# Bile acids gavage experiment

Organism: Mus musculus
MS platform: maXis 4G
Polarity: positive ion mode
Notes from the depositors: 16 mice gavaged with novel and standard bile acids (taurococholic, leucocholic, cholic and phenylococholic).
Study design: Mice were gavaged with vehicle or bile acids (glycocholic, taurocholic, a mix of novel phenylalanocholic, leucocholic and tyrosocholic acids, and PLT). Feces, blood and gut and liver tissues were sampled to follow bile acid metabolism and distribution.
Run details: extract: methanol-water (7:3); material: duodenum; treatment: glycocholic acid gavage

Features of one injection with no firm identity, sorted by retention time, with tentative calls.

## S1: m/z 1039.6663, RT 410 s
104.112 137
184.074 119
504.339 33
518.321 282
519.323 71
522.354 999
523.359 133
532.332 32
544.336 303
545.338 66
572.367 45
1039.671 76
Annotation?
Best ion formula, uncertain: C52H101N2O14P2+. Another ion of the same compound would help confirm this. Much of the strong signal is not assigned to this ion.

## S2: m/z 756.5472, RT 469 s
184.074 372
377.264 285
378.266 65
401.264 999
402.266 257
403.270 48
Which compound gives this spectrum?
Best ion formula, uncertain: C42H79NO8P+. This scan alone may not settle the call.

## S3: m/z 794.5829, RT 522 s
81.076 64
103.080 93
125.004 60
146.983 77
147.101 81 C7H15O3+
177.109 101
184.074 999 C5H15NO4P+
185.085 88
189.112 61 C9H17O4+
191.131 87
220.957 61
233.176 73 C12H25O4+
235.152 62
267.126 60
267.278 63
352.175 59 C18H26NO6+
492.472 60
697.484 84
735.541 65
736.590 65
773.504 66
794.594 113 precursor
Identity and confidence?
Best ion formula, uncertain: C42H85NO10P+. This scan alone may not settle the call. Confidence 0.60.

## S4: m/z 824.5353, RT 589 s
146.986 167
177.117 111
184.075 168 C12H10NO+
202.106 85
205.141 64
209.114 62
235.125 65
237.098 61 C9H17O7+
248.137 55
356.067 67 C18H15NO5P+
475.001 65
496.302 67 C23H47NO8P+
511.088 64
573.491 57
645.494 77
697.472 173
723.482 62
756.420 59
756.556 999
757.506 76
757.554 251
758.560 89
Which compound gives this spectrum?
Best ion formula, uncertain: C45H79NO10P+. This scan alone may not settle the call. Confidence 0.74.

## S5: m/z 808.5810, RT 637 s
86.102 131
133.084 67
135.005 79
146.984 999 C4H4O4P+
164.997 57
173.125 70
184.073 679 C5H15NO4P+
185.078 74
226.945 66
270.980 63
314.998 71
449.341 67
602.527 59 C35H73NO4P+
603.528 99
625.510 252
626.512 65
749.508 284 C43H74O8P+ (C3H9N lost)
750.513 203
751.522 71
805.520 57
806.580 58
808.577 244 precursor
What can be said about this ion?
Probably PC 38:5, C46H82NO8P, as [M+H]+. Confidence 0.76.
